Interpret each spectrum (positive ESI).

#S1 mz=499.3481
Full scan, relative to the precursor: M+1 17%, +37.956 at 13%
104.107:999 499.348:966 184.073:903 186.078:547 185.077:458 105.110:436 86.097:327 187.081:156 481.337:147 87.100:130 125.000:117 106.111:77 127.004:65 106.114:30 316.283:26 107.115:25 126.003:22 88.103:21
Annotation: Neutral losses: H2O to 481.337. By mass alone: 104.107 C5H14NO+, 86.097 C5H12N+. No confident formula. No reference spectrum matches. tR 11.8 min. CE 35.

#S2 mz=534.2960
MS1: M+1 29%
104.107:999[C5H14NO+] 534.295:415[C24H50KNO7P+ precursor] 475.222:266[C21H41KO7P+ (C3H9N lost)] 86.096:174[C5H12N+] 184.073:28 71.073:23
Annotation: Likely the lipid LPC 16:0 (C24H50NO7P, [M+K]+). Estimated probability 0.82. tR 11.8 min. CE 35.

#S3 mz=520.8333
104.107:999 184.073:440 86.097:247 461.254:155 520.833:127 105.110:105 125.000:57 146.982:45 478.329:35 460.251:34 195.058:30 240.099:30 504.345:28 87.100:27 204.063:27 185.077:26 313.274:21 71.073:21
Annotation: By mass alone: 104.107 C5H14NO+, 86.097 C5H12N+. No confident formula. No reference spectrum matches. The spectrum may be mixed. tR 11.9 min. CE 35.

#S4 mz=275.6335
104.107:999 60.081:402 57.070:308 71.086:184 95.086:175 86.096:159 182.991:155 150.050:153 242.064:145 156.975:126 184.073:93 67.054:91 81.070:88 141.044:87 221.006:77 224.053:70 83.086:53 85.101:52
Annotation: By mass alone: 71.086 C5H11+, 67.054 C5H7+, 60.081 C3H10N+, 57.070 C4H9+. No confident formula. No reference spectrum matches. The spectrum may be mixed. tR 11.9 min. CE 35.

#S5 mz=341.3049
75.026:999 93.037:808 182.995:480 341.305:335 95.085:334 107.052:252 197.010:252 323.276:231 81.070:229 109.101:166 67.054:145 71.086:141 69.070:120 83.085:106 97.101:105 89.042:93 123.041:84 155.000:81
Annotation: Best ion formula, uncertain: C21H41O3+. Another ion of the same compound would help confirm this. Some main peaks are unassigned, so the spectrum may be mixed. The spectrum may be mixed. tR 11.9 min. CE 35.

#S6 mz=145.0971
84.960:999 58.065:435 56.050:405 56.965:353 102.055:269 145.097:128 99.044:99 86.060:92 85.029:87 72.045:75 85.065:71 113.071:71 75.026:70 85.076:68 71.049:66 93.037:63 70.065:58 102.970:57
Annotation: Likely formula C6H12N2O2 ([M+H]+, ion C6H13N2O2+). Some main peaks are unassigned, so the spectrum may be mixed. The spectrum may be mixed. tR 11.9 min. CE 35.

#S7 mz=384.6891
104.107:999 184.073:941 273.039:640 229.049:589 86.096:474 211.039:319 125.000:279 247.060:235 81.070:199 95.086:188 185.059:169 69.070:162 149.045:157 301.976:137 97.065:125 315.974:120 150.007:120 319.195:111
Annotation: By mass alone: 149.045 C5H9O5+, 104.107 C5H14NO+, 97.065 C6H9O+, 95.086 C7H11+, 86.096 C5H12N+, 81.070 C6H9+, 69.070 C5H9+. No confident formula. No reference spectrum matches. The spectrum may be mixed. tR 12.0 min. CE 35.

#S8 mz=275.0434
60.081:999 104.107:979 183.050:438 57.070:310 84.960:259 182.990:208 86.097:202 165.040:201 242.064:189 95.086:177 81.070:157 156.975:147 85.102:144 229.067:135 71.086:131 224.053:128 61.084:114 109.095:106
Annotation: By mass alone: 95.086 C7H11+, 81.070 C6H9+, 71.086 C5H11+, 60.081 C3H10N+, 57.070 C4H9+. No confident formula. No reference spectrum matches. The spectrum may be mixed. tR 12.0 min. CE 35.

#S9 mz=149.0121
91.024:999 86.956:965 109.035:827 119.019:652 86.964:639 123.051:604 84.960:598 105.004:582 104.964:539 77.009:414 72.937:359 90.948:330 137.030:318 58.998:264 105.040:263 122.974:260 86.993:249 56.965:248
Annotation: No confident formula. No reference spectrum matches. tR 12.0 min. CE 35.

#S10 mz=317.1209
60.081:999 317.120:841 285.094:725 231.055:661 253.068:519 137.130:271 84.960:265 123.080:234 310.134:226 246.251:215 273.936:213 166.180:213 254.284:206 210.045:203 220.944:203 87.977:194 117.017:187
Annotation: Neutral losses: CH4O to 285.094. By mass alone: 123.080 C8H11O+, 60.081 C3H10N+. No confident formula. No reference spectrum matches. tR 12.0 min. CE 35.

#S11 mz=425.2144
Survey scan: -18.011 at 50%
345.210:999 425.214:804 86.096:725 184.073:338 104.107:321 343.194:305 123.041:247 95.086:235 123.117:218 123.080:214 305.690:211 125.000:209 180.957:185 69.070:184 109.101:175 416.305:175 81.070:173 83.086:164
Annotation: By mass alone: 123.117 C9H15+, 123.080 C8H11O+, 109.101 C8H13+, 104.107 C5H14NO+, 95.086 C7H11+, 86.096 C5H12N+, 83.086 C6H11+, 81.070 C6H9+, 69.070 C5H9+. No confident formula. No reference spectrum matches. tR 12.0 min. CE 35.

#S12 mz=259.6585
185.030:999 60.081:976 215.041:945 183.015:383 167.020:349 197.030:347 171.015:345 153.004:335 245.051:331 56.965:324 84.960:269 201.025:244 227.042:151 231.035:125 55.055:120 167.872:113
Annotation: By mass alone: 55.055 C4H7+. No confident formula. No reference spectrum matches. The spectrum may be mixed. tR 12.1 min. CE 35.

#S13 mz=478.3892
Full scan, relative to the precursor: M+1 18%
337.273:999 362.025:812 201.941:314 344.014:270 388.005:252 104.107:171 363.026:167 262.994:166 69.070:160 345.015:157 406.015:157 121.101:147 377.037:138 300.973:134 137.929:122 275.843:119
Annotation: Best ion formula, uncertain: C29H52NO4+. tR 12.1 min. CE 35.

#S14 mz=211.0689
123.042:999[C5H8NaO2+ (C2H4N2O2 lost)] 81.070:740[C6H9+] 95.086:620[C7H11+] 93.070:616[C7H9+] 109.065:612[C7H9O+] 151.111:592 109.101:539 67.054:418[C5H7+] 107.085:417 119.085:412 123.117:401 69.070:398[C5H9+] 123.081:371 105.070:360 91.054:349[C7H7+] 166.902:312 111.081:304[C7H11O+ (HN2NaO3 lost)] 136.869:297
Annotation: Best ion formula, uncertain: C7H12N2NaO4+. Another ion of the same compound would help confirm this. Estimated probability 0.78. The spectrum may be mixed. tR 12.1 min. CE 35.

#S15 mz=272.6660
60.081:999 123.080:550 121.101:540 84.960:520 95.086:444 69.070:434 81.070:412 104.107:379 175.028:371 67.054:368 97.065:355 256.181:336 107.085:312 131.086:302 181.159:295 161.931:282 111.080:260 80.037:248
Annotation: By mass alone: 69.070 C5H9+, 67.054 C5H7+, 60.081 C3H10N+. No confident formula. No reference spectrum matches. tR 12.1 min. CE 35.

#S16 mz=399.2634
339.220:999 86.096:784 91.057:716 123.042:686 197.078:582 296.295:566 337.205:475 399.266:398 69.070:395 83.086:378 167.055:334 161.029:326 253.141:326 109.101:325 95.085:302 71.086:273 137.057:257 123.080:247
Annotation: By mass alone: 123.080 C8H11O+, 109.101 C8H13+, 95.085 C7H11+, 86.096 C5H12N+, 83.086 C6H11+, 71.086 C5H11+, 69.070 C5H9+. No confident formula. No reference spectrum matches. tR 12.1 min. CE 35.

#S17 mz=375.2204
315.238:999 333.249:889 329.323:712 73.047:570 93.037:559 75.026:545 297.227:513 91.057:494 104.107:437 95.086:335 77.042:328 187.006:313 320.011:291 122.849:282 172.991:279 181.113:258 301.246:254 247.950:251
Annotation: By mass alone: 104.107 C5H14NO+, 95.086 C7H11+. No confident formula. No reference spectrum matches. tR 12.1 min. CE 35.

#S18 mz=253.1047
97.065:999[C6H9O+] 223.094:995[C10H16NaO4+ (CH2O lost)] 95.086:970[C7H11+] 123.080:891[C8H11O+] 121.101:804[C9H13+] 69.070:790[C5H9+] 107.085:752[C8H11+] 57.070:678[C4H9+] 135.117:620[C10H15+] 81.070:609[C6H9+] 93.070:586[C7H9+] 83.086:521[C6H11+] 109.065:479[C7H9O+] 84.960:458 227.022:451 109.102:446[C8H13+] 137.096:432[C9H13O+] 55.054:413[C4H7+]
Annotation: Best ion formula, uncertain: C11H18NaO5+. The call may need more than this one scan. Estimated probability 0.79. The spectrum may be mixed. tR 12.1 min. CE 35.

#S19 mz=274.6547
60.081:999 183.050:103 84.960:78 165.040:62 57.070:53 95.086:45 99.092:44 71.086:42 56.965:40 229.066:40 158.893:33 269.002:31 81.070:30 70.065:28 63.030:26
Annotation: By mass alone: 60.081 C3H10N+, 57.070 C4H9+. No confident formula. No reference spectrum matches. The spectrum may be mixed. tR 12.1 min. CE 35.

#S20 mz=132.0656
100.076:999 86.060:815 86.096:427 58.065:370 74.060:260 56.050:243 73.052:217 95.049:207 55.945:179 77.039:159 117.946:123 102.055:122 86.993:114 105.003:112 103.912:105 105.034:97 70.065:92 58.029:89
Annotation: Ion formula C5H10NO3+; adduct and structure open. May be an in-source fragment. The spectrum may be mixed. tR 12.1 min. CE 35.

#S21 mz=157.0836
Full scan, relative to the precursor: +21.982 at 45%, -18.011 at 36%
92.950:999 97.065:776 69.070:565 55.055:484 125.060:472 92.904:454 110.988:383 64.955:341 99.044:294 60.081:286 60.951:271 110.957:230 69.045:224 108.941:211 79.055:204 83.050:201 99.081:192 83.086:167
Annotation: By mass alone: 99.044 C5H7O2+, 83.050 C5H7O+. No confident formula. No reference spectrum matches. tR 12.2 min. CE 35.

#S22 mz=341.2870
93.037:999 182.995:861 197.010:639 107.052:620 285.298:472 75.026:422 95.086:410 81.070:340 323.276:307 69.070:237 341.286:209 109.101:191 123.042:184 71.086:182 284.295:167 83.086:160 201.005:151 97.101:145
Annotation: Neutral losses: H2O to 323.276. By mass alone: 109.101 C8H13+, 97.101 C7H13+, 95.086 C7H11+, 83.086 C6H11+, 81.070 C6H9+, 71.086 C5H11+, 69.070 C5H9+. No confident formula. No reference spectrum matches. The spectrum may be mixed. tR 12.2 min. CE 35.

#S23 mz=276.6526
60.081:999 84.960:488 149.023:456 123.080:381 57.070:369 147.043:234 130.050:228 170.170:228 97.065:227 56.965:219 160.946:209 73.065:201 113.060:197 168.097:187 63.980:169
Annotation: By mass alone: 73.065 C4H9O+, 60.081 C3H10N+, 57.070 C4H9+. No confident formula. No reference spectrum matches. The spectrum may be mixed. tR 12.2 min. CE 35.

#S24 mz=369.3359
369.335:999[C23H45O3+ precursor] 95.085:709[C7H11+] 69.070:435[C5H9+] 81.070:362[C6H9+] 109.101:327[C8H13+] 123.080:319[C8H11O+] 83.086:316[C6H11+] 71.086:284[C5H11+] 147.117:239[C11H15+] 123.117:234[C9H15+] 265.991:225 121.101:201[C9H13+] 197.078:179 135.117:175[C10H15+] 67.054:162[C5H7+] 341.235:156 325.004:155 223.094:153
Annotation: Best ion formula, uncertain: C23H45O3+. Estimated probability 0.57. tR 12.2 min. CE 35.

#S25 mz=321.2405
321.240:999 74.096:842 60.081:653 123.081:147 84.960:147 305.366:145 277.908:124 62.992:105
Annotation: By mass alone: 74.096 C4H12N+, 60.081 C3H10N+. No confident formula. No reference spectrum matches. The spectrum may be mixed. tR 12.3 min. CE 35.

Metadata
Instrument: Thermo Orbitrap ID-X tribrid
Run type: pooled QC
Sample metadata: chromatography: Reversed phase; Thermo Accucore C18 (100 2.1mm, 2.6um); material: Blood (plasma)
Study: Metabolomics of COVID patients
Accession: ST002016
